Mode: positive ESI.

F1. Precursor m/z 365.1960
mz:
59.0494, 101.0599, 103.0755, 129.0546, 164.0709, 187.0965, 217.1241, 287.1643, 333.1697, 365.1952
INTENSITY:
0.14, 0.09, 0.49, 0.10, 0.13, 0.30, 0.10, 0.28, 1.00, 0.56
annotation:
C3H7O+, C5H9O2+, C5H11O2+, C6H9O3+, -, C9H15O4+, -, C18H23O3+, C19H25O5+, C20H29O6+ precursor
Annotation: Ion C20H29O6+, likely [M+H]+ of C20H28O6; structure open. (p = 0.75). RT = 16.1 min.
Chance of each structure for C20H28O6 [M+H]+: COC(=O)C1(C)CCCC2(C)C(CCC3=CC(=O)OC3)OC(=O)CCC12 0.08; COC1CC2(CCC3(CCC4OC(=O)C5(C)CCCC3(C)C45)O2)C(=O)O1 0.05; COC1(C(C)C)OC2CC3(C)OC(=CC3=O)C(C)CC3OC(=O)C1(C)C32 (in silico) 0.05; COC(=O)CC1(CC=C(C)CCC=C(C)C(=O)OC)CC(=O)CCC1=O 0.03; none of these 0.79

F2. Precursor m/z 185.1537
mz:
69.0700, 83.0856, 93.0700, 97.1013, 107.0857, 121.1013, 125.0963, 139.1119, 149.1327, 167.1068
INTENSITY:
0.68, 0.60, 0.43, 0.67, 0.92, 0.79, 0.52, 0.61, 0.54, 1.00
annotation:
C5H9+, C6H11+, C7H9+, C7H13+, C8H11+, -, C8H13O+, C9H15O+, C11H17+, -
Annotation: Composition C11H21O2+; not identified further. (p = 1.00). RT = 16.0 min

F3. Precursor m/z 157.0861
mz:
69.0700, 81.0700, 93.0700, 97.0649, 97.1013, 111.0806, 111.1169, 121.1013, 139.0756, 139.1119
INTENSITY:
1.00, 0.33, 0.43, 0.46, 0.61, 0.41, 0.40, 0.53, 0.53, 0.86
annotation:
C5H9+, C6H9+, C7H9+, C6H9O+, -, C7H11O+, -, -, C8H11O2+, -
Annotation: Ion C8H13O3+, likely [M+H]+ of C8H12O3; structure open. (p = 0.76). RT = 16.0 min

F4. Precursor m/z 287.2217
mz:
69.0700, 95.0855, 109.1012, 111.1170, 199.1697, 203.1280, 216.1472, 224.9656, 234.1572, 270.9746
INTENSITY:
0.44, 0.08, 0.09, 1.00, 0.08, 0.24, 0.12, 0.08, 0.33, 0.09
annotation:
C5H9+, C7H11+, C8H13+, C8H15+, C12H23O2+, C10H19O4+, -, -, -, -
Annotation: Tentatively 2,2,4-Trimethyl-1,3-pentadienol diisobutyrate, CC(C)C(=O)OCC(C)(C)C(OC(=O)C(C)C)C(C)C or a related isomer (C16H30O4, [M+H]+). Class: Carboxylic acids and derivatives. (p = 0.63). RT = 15.9 min.
Chance of each structure for C16H30O4 [M+H]+: 2,2,4-Trimethyl-1,3-pentadienol diisobutyrate, CC(C)C(=O)OCC(C)(C)C(OC(=O)C(C)C)C(C)C 0.43; none of these 0.57

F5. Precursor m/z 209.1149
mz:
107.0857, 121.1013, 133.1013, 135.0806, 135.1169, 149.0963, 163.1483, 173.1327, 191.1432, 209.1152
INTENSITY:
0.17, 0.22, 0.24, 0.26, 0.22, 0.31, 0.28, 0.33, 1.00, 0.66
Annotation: Ion C10H18NaO3+, likely [M+Na]+ of C10H18O3; structure open. RT = 15.9 min

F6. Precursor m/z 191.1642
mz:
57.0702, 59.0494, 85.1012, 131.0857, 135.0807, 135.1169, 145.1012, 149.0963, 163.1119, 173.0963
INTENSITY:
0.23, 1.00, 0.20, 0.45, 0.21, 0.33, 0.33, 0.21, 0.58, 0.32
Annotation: Composition C10H23O3+; not identified further. This scan alone may not settle the call. RT = 16.1 min

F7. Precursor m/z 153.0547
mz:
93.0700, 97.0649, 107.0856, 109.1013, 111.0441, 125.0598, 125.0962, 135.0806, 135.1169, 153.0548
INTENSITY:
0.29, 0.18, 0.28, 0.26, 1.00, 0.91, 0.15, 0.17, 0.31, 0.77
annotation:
-, C6H9O+, -, -, C6H7O2+, C7H9O2+, -, -, -, C8H9O3+ precursor
Annotation: Ion C8H9O3+, likely [M+H]+ of C8H8O3; structure open. (p = 0.75). RT = 16.2 min

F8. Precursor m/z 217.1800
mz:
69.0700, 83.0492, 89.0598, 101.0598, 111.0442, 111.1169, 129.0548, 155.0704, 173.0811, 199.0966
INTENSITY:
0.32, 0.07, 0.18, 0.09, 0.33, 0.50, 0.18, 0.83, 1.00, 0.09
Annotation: Ion C12H25O3+, likely [M+H]+ of C12H24O3; structure open. RT = 15.9 min

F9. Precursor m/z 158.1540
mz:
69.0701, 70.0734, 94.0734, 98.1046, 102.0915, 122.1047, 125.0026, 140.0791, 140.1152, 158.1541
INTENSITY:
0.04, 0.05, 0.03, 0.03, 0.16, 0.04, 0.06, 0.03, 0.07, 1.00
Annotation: Ion C9H20NO+, likely [M+H]+ of C9H19NO; structure open. RT = 15.9 min

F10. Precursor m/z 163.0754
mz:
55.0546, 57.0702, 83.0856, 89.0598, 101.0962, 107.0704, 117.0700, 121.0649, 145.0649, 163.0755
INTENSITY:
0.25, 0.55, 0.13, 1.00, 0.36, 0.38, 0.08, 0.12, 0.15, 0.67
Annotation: Composition C10H11O2+; not identified further. RT = 16.0 min

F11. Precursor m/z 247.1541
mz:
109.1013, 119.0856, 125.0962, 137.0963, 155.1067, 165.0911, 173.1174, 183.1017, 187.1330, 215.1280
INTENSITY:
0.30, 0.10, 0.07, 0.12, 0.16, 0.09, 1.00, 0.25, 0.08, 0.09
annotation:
C8H13+, C9H11+, C8H13O+, C9H13O+, C9H15O2+, C10H13O2+, C9H17O3+, C10H15O3+, C10H19O3+, C11H19O4+
Annotation: Tentatively dimethyl 2-hydroxydecanedioate, COC(=O)CCCCCCCC(O)C(=O)OC or a related isomer (C12H22O5, [M+H]+). (p = 0.51). RT = 16.2 min.
Chance of each structure for C12H22O5 [M+H]+: dimethyl 2-hydroxydecanedioate, COC(=O)CCCCCCCC(O)C(=O)OC 0.35; none of these 0.65

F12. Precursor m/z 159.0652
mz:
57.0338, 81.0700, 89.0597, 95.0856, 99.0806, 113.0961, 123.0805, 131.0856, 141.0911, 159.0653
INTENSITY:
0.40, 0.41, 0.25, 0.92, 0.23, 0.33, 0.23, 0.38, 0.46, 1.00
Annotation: Ion C7H11O4+, likely [M+H]+ of C7H10O4; structure open. RT = 16.1 min

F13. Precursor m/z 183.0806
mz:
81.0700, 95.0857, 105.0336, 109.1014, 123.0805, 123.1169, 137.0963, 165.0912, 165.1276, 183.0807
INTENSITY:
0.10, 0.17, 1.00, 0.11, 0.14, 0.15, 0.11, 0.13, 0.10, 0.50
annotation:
-, -, C7H5O+, -, -, -, -, -, -, C13H11O+ precursor
Annotation: Tentatively Benzophenone, O=C(c1ccccc1)c1ccccc1 or a related isomer (C13H10O, [M+H]+). (p = 0.50). RT = 16.1 min.
Chance of each structure for C13H10O [M+H]+: Benzophenone, O=C(c1ccccc1)c1ccccc1 0.43; none of these 0.57

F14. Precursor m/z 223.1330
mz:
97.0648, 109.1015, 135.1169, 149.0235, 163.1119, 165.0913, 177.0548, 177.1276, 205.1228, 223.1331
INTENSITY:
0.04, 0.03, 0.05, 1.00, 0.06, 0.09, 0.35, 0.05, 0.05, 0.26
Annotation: Ion C13H19O3+, likely [M+H]+ of C13H18O3; structure open. Some main peaks are unassigned, so the spectrum may be mixed. RT = 16.0 min

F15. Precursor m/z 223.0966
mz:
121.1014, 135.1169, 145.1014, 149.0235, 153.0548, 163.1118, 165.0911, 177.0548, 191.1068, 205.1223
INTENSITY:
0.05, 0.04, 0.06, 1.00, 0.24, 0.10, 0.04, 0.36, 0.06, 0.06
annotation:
-, -, C11H13+, C8H5O3+, C8H9O3+, -, -, C10H9O3+, -, -
Annotation: Tentatively Diethyl phthalate, CCOC(=O)c1ccccc1C(=O)OCC or a related isomer (C12H14O4, [M+H]+). (p = 0.58). RT = 16.1 min.
Chance of each structure for C12H14O4 [M+H]+: Diethyl phthalate, CCOC(=O)c1ccccc1C(=O)OCC 0.11; none of these 0.89

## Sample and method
Listed for the study as a whole: Synechococcus, environmental samples
Mass spectrometer: Q Exactive HF
Study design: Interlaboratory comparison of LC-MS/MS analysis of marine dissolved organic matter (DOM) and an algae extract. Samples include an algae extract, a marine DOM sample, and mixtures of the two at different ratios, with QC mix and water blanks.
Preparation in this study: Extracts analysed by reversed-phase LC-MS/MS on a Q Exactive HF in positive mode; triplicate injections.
Material: algae extract
Method: positive mode LC-MS/MS, Q Exactive HF
Data set: DOM Interlab-LCMS 2021 - Lab24
Tags: InterLab Study, DOM
